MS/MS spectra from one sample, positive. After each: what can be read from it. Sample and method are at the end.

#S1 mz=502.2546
126.0913   17% C7H12NO+
138.0916   17% C8H12NO+
180.1020   18% C10H14NO2+
273.1229   21% C15H17N2O3+
331.1287   26% C17H19N2O5+
333.1444   45% C17H21N2O5+
345.1445   100% C18H21N2O5+
346.1468   25%
361.1382   36%
470.2280   33% C25H32N3O6+ loss of CH4O
What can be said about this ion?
C26H36N3O7+; most likely C26H35N3O7 as [M+H]+. No structure assigned. It comes off at 212 s.

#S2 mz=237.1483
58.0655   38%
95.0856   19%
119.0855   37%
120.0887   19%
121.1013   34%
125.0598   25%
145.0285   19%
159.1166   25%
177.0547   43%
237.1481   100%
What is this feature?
Small ions: 159.1166 C12H15+, 125.0598 C7H9O2+, 121.1013 C9H13+, 119.0855 C9H11+, 95.0856 C7H11+, 58.0655 C3H8N+. It comes off at 212 s.

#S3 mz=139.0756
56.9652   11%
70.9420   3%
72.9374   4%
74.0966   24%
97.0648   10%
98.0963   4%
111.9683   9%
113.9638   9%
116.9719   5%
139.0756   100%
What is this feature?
Neutral losses: C2H2O to 97.0648. Small ions: 97.0648 C6H9O+, 74.0966 C4H12N+. It comes off at 212 s.

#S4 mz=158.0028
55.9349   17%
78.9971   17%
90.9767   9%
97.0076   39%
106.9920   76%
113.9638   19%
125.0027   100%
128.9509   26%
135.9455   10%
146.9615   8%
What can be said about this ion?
Unknown. It comes off at 213 s.

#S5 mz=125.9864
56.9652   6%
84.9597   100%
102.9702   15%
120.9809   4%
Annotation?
Reads as calcium adduct ion (CaC3H4NO2+). It comes off at 213 s.

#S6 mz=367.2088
95.0855   5% C7H11+
119.0856   7% C9H11+
137.0598   5% C8H9O2+
137.0963   6% C9H13O+
161.0962   5% C11H13O+
184.1333   7%
201.1279   6% C14H17O+
303.1956   5%
350.1412   8%
367.2088   100% precursor
Identity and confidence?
Ion formula probably C18H32NaO6+. This scan alone may not settle the call. It comes off at 214 s.

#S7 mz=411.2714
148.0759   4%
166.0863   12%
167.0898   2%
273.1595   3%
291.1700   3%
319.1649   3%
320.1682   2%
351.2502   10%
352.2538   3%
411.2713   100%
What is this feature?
Ion formula probably C21H40NaO6+. It comes off at 216 s.

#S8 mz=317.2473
71.0857   19% C5H11+
81.0336   28% C5H5O+
107.0492   26% C7H7O+
133.0650   35% C9H9O+
148.0758   52%
166.0862   100%
193.1228   22% C12H17O2+
203.1432   30% C14H19O+
273.1593   22%
317.2473   25% precursor
Best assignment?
The ion is C21H33O2+. It comes off at 217 s.

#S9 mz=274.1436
86.0965   17% C5H12N+
112.0757   8% C6H10NO+
123.0441   10% C7H7O2+
147.0442   7% C9H7O2+
152.1071   6% C9H14NO+
161.0596   6% C10H9O2+
171.0439   5% C11H7O2+
189.0548   71% C11H9O3+ loss of C5H11N
190.0582   11%
274.1435   100% precursor
What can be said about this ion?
[M+H]+ of C16H19NO3; best candidate, uncertain: O=C(C=CC=Cc1ccc(O)c(O)c1)N1CCCCC1. It comes off at 218 s.
Candidates for C16H19NO3 [M+H]+, with the chance of each: O=C(C=CC=Cc1ccc(O)c(O)c1)N1CCCCC1 (0.65); other (0.35)

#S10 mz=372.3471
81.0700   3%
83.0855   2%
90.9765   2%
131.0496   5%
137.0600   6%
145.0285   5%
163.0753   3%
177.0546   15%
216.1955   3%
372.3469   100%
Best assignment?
Ion formula probably C22H46NO3+. It comes off at 219 s.

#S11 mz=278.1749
69.0702   5% C5H9+
86.0964   100% C5H12N+ (*N1CCCCC1)
87.0997   7%
112.0758   6% C6H10NO+ (*C(=O)N1CCCCC1)
149.0234   7% C8H5O3+
157.0495   15%
158.0528   5%
168.1383   6% C10H18NO+ (*CCCCC(=O)N1CCCCC1)
193.0862   5% C11H13O3+ (*C(=O)CCCCc1ccc(O)c(O)c1)
278.1748   61% precursor
Which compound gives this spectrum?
Likely O=C(CCCCc1ccc(O)c(O)c1)N1CCCCC1 (C16H23NO3, [M+H]+). Likely class: Piperidines. It comes off at 219 s.
Candidates for C16H23NO3 [M+H]+, with the chance of each: O=C(CCCCc1ccc(O)c(O)c1)N1CCCCC1 (0.77); other (0.23)

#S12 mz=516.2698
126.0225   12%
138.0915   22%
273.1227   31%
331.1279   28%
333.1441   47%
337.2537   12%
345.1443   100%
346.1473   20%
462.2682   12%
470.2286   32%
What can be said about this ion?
Neutral losses: C2H6O to 470.2286. Small ions: 138.0915 C8H12NO+. It comes off at 220 s.

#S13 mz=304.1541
90.9765   10%
109.1012   3%
175.0754   42% C11H11O2+
176.0787   5%
222.1568   5%
250.1519   4%
251.1064   30% C17H15O2+ loss of 2 H2O + NH3
252.1099   7%
269.1168   100% C17H17O3+ loss of H2O + NH3
270.1201   23%
Best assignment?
[M+NH4]+ of C17H18O4; best candidate, uncertain: Diphenolic acid, CC(CCC(=O)O)(c1ccc(O)cc1)c1ccc(O)cc1. It comes off at 220 s.
Candidates for C17H18O4 [M+NH4]+, with the chance of each: Diphenolic acid, CC(CCC(=O)O)(c1ccc(O)cc1)c1ccc(O)cc1 (0.69); other (0.31)

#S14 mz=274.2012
69.0338   15% C4H5O+
69.0702   14% C5H9+
81.0700   21% C6H9+
86.0963   24% C5H12N+
112.0758   15% C6H10NO+
119.0856   12% C9H11+
123.1168   19% C9H15+
171.0442   13%
189.0547   100%
190.0584   14%
What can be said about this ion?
Ion formula probably C14H28NO4+. This scan alone may not settle the call. It comes off at 221 s.

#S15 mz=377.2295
81.0699   7% C6H9+
91.8893   8%
97.0648   10% C6H9O+
99.0440   8% C5H7O2+
107.0856   11% C8H11+
109.1011   8% C8H13+
121.1014   10% C9H13+
261.1823   17% C15H26NaO2+
359.2690   11%
377.2295   100% precursor
Which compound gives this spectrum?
Ion formula probably C20H34NaO5+. It comes off at 222 s.

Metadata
Source: Homo sapiens
MS platform: Q Exactive
Study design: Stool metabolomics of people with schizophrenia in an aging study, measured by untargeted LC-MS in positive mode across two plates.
Sample metadata: material: stool; method: positive mode, Q Exactive; clinical group: schizophrenia
Study: Schizophrenia and aging study
Tags: Metabolomics, Stool, LC/MS
